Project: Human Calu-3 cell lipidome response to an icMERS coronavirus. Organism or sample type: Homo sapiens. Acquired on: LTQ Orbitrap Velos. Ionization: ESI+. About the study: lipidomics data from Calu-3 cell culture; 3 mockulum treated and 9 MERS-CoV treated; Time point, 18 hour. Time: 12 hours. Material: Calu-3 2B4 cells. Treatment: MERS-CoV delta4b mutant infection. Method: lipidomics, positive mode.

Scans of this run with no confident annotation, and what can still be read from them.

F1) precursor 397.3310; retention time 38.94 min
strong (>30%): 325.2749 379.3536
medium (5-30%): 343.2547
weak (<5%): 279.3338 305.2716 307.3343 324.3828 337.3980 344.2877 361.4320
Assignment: Composition C24H45O4+; not identified further. This scan alone may not settle the call. (p = 0.93)

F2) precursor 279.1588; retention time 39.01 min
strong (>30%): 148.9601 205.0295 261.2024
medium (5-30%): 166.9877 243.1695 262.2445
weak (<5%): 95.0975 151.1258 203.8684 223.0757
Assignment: Composition C16H23O4+; not identified further. This scan alone may not settle the call. Much of the strong signal is not assigned to this ion.

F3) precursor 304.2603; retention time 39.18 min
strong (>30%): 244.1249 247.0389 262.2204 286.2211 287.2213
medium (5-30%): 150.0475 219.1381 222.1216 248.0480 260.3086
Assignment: Composition C18H35NNaO+; not identified further. Another ion of the same compound would help confirm this. Much of the strong signal is not assigned to this ion.

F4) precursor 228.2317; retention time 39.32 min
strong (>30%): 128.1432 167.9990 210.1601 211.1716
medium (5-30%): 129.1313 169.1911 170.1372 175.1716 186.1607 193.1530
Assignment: Ion formula probably C14H30NO+. Much of the strong signal is not assigned to this ion.

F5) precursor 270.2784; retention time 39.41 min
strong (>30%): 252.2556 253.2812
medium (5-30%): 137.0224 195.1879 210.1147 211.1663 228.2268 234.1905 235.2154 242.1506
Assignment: Ion formula probably C17H36NO+. This scan alone may not settle the call. Much of the strong signal is not assigned to this ion.

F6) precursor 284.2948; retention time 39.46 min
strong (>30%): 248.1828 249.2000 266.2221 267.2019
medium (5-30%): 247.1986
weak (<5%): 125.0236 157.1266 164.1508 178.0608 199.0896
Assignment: Ion formula probably C18H38NO+. This scan alone may not settle the call. Much of the strong signal is not assigned to this ion.

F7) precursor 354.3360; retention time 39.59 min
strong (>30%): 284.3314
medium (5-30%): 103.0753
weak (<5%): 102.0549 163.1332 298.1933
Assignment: Ion C22H44NO2+, likely [M+H]+ of C22H43NO2; structure open. (p = 0.73)

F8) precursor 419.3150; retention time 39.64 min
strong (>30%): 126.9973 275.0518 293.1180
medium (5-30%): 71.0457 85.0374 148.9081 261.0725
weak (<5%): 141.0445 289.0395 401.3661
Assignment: Ion formula probably C26H43O4+. This scan alone may not settle the call. Much of the strong signal is not assigned to this ion.

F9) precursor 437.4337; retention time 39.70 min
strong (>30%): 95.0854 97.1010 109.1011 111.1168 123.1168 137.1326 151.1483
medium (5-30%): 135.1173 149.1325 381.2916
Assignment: Main product ions: 123.1168 C9H15+, 109.1011 C8H13+. Ion C29H57O2+, likely [M+H]+ of C29H56O2; structure open. (p = 0.85)

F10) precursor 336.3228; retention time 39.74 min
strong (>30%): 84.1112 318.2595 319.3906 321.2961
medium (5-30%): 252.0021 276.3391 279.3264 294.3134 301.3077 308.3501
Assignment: Precursor loses C2H2O to 294.3134. Ion formula probably C20H43NNaO+. Another ion of the same compound would help confirm this. Much of the strong signal is not assigned to this ion.

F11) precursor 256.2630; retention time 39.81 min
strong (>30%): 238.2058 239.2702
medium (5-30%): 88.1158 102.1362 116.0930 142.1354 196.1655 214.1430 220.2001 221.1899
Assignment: Ion formula probably C16H34NO+. This scan alone may not settle the call. Much of the strong signal is not assigned to this ion.

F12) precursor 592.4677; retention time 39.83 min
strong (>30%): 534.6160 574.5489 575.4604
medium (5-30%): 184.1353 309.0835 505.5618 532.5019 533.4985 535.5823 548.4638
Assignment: Composition C32H67NO6P+; not identified further. This scan alone may not settle the call. Much of the strong signal is not assigned to this ion.

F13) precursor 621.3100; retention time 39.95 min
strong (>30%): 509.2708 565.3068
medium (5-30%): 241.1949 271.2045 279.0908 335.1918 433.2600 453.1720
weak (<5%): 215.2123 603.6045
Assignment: Composition C33H51O7P2+; not identified further. This scan alone may not settle the call.

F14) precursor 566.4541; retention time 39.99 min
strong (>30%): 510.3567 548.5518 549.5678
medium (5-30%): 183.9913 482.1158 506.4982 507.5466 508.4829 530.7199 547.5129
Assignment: Composition C30H65NO6P+; not identified further. This scan alone may not settle the call. Much of the strong signal is not assigned to this ion.

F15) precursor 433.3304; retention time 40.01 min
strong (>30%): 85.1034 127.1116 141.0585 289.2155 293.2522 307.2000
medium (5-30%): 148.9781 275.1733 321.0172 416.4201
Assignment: Fragments: 289.2155 C19H29O2+, 127.1116 C8H15O+. Ion formula probably C27H45O4+. Much of the strong signal is not assigned to this ion.
